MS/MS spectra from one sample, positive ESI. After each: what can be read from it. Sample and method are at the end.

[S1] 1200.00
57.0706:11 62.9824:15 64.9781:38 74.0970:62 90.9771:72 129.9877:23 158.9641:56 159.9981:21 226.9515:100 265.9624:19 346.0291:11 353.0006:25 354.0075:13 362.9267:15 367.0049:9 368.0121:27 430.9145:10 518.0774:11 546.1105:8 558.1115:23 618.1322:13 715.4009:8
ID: By mass alone: 74.0970 C4H12N+. No formula scored well. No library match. RT 11.6 min.

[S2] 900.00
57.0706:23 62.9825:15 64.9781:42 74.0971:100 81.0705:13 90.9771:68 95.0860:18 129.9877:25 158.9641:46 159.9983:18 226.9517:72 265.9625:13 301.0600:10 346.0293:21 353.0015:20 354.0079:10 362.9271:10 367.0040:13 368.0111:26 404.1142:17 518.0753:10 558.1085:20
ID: By mass alone: 95.0860 C7H11+, 81.0705 C6H9+, 74.0971 C4H12N+. No formula scored well. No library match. RT 11.6 min.

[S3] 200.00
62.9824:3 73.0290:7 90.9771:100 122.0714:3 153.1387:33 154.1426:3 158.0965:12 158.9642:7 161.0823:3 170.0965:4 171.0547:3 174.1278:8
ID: By mass alone: 73.0290 C3H5O2+. No formula scored well. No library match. RT 11.6 min.

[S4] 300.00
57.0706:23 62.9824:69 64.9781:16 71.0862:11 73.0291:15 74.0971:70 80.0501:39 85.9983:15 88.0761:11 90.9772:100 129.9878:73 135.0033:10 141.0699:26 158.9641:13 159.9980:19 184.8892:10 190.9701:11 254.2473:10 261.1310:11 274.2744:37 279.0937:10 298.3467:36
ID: By mass alone: 88.0761 C4H10NO+, 80.0501 C5H6N+, 74.0971 C4H12N+, 73.0291 C3H5O2+, 71.0862 C5H11+. No formula scored well. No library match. RT 11.5 min.

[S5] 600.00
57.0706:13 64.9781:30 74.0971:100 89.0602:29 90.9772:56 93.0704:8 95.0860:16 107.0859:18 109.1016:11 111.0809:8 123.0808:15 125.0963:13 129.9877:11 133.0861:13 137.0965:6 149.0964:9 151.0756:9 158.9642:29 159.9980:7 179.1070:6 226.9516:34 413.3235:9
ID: By mass alone: 149.0964 C10H13O+, 137.0965 C9H13O+, 133.0861 C6H13O3+, 125.0963 C8H13O+, 123.0808 C8H11O+, 111.0809 C7H11O+, 109.1016 C8H13+, 107.0859 C8H11+, 95.0860 C7H11+, 93.0704 C7H9+, 89.0602 C4H9O2+, 74.0971 C4H12N+. No formula scored well. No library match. RT 11.6 min.

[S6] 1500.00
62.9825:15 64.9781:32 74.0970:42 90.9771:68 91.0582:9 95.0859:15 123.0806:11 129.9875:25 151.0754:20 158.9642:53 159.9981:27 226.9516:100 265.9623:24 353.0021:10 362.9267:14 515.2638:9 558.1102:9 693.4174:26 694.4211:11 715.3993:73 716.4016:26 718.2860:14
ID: By mass alone: 123.0806 C8H11O+, 95.0859 C7H11+, 74.0970 C4H12N+. No formula scored well. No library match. RT 11.6 min.

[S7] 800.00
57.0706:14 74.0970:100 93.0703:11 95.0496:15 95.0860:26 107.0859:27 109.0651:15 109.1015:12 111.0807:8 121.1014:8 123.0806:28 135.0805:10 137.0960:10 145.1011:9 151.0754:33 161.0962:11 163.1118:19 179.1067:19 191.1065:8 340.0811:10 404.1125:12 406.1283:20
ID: By mass alone: 163.1118 C11H15O+, 145.1011 C11H13+, 137.0960 C9H13O+, 135.0805 C9H11O+, 123.0806 C8H11O+, 121.1014 C9H13+, 111.0807 C7H11O+, 109.1015 C8H13+, 109.0651 C7H9O+, 107.0859 C8H11+, 95.0860 C7H11+, 95.0496 C6H7O+, 93.0703 C7H9+, 74.0970 C4H12N+. No formula scored well. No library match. RT 11.6 min.

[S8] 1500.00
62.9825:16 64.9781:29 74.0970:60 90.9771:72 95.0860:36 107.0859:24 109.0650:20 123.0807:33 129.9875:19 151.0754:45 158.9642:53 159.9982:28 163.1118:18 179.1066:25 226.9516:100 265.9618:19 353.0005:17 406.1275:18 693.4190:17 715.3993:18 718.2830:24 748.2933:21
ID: By mass alone: 163.1118 C11H15O+, 123.0807 C8H11O+, 109.0650 C7H9O+, 107.0859 C8H11+, 95.0860 C7H11+, 74.0970 C4H12N+. No formula scored well. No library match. RT 11.6 min.

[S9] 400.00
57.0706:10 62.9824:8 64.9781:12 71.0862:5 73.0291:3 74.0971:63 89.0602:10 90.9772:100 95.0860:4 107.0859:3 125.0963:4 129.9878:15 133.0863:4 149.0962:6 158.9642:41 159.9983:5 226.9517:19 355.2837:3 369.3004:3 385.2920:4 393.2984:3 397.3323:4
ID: Likely inorganic or metal-containing ion. RT 11.5 min.

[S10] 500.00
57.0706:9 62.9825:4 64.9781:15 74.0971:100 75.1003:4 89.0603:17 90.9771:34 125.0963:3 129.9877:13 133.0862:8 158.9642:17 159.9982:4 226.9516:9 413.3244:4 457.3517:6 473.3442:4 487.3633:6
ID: By mass alone: 133.0862 C6H13O3+, 89.0603 C4H9O2+, 74.0971 C4H12N+. No formula scored well. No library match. RT 11.6 min.

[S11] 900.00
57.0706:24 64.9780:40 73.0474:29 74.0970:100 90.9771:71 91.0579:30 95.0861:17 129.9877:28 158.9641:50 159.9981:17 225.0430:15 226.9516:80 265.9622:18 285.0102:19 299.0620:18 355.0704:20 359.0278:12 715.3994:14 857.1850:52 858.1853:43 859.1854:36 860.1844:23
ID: By mass alone: 95.0861 C7H11+, 74.0970 C4H12N+. No formula scored well. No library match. RT 11.5 min.

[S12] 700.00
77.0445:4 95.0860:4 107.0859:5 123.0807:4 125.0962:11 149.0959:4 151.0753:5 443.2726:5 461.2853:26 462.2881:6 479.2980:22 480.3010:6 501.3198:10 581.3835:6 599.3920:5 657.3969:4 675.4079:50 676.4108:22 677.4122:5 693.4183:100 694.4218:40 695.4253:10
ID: By mass alone: 125.0962 C8H13O+, 107.0859 C8H11+. No formula scored well. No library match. RT 11.5 min.

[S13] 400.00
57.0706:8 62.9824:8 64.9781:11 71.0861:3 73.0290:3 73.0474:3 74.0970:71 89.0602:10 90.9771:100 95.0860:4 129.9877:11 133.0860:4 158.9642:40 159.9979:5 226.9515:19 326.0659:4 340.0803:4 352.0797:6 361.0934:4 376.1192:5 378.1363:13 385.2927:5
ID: Likely inorganic or metal-containing ion. RT 11.6 min.

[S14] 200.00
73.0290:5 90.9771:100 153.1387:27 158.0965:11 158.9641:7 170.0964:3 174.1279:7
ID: By mass alone: 73.0290 C3H5O2+. No formula scored well. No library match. RT 11.6 min.

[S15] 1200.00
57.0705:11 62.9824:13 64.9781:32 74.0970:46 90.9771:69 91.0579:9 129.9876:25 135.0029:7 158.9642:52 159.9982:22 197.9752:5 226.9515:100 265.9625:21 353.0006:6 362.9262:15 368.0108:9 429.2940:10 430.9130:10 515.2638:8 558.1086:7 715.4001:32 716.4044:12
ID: By mass alone: 74.0970 C4H12N+, 57.0705 C4H9+. No formula scored well. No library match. RT 11.5 min.

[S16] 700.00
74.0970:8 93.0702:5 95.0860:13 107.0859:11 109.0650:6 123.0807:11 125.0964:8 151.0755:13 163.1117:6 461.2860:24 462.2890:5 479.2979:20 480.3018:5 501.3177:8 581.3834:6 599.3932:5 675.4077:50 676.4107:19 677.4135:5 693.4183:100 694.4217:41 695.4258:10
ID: By mass alone: 163.1117 C11H15O+, 125.0964 C8H13O+, 123.0807 C8H11O+, 109.0650 C7H9O+, 107.0859 C8H11+, 95.0860 C7H11+, 74.0970 C4H12N+. No formula scored well. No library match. RT 11.6 min.

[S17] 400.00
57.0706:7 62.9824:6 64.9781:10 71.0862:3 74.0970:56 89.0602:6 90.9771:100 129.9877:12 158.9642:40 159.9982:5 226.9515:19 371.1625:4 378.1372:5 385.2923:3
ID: Likely inorganic or metal-containing ion. RT 11.6 min.

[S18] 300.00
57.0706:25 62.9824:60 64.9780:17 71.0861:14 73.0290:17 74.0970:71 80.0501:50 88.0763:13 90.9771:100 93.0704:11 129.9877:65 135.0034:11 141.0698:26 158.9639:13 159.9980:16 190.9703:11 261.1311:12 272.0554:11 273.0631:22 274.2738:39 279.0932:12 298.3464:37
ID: By mass alone: 93.0704 C7H9+, 88.0763 C4H10NO+, 80.0501 C5H6N+, 74.0970 C4H12N+, 73.0290 C3H5O2+, 71.0861 C5H11+. No formula scored well. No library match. RT 11.6 min.

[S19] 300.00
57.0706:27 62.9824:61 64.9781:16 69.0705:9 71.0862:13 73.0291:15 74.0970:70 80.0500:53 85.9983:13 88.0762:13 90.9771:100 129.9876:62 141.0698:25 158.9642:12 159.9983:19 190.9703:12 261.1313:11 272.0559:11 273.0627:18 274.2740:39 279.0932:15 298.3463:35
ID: By mass alone: 88.0762 C4H10NO+, 80.0500 C5H6N+, 74.0970 C4H12N+, 73.0291 C3H5O2+, 71.0862 C5H11+, 69.0705 C5H9+. No formula scored well. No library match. RT 11.6 min.

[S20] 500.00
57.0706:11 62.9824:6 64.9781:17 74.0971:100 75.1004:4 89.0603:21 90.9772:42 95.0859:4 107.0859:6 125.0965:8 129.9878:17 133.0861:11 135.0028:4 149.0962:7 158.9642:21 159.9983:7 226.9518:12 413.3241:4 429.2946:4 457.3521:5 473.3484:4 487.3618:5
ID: By mass alone: 149.0962 C10H13O+, 133.0861 C6H13O3+, 125.0965 C8H13O+, 107.0859 C8H11+, 89.0603 C4H9O2+, 74.0971 C4H12N+. No formula scored well. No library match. RT 11.5 min.

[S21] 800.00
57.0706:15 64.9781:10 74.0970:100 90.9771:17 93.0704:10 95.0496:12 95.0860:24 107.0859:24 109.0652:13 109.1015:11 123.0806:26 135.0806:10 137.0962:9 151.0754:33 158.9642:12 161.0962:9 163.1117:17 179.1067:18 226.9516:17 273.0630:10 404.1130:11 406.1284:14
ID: By mass alone: 163.1117 C11H15O+, 137.0962 C9H13O+, 135.0806 C9H11O+, 123.0806 C8H11O+, 109.1015 C8H13+, 109.0652 C7H9O+, 107.0859 C8H11+, 95.0860 C7H11+, 95.0496 C6H7O+, 93.0704 C7H9+, 74.0970 C4H12N+. No formula scored well. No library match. RT 11.5 min.

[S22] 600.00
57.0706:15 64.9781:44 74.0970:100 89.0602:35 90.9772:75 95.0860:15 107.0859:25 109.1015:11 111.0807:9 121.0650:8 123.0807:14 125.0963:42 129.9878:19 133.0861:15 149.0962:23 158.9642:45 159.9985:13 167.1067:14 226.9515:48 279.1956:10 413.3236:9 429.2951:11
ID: By mass alone: 149.0962 C10H13O+, 133.0861 C6H13O3+, 125.0963 C8H13O+, 123.0807 C8H11O+, 121.0650 C8H9O+, 111.0807 C7H11O+, 109.1015 C8H13+, 107.0859 C8H11+, 95.0860 C7H11+, 89.0602 C4H9O2+, 74.0970 C4H12N+. No formula scored well. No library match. RT 11.5 min.

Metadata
Instrument: Q Exactive HF
Preparation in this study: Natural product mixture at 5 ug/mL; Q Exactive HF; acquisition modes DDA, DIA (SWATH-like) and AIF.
Sample metadata: dose: 5 ug/mL; material: mixture of natural product standards; run type: standard; method: data-independent acquisition (DIA/SWATH), Q Exactive HF
Data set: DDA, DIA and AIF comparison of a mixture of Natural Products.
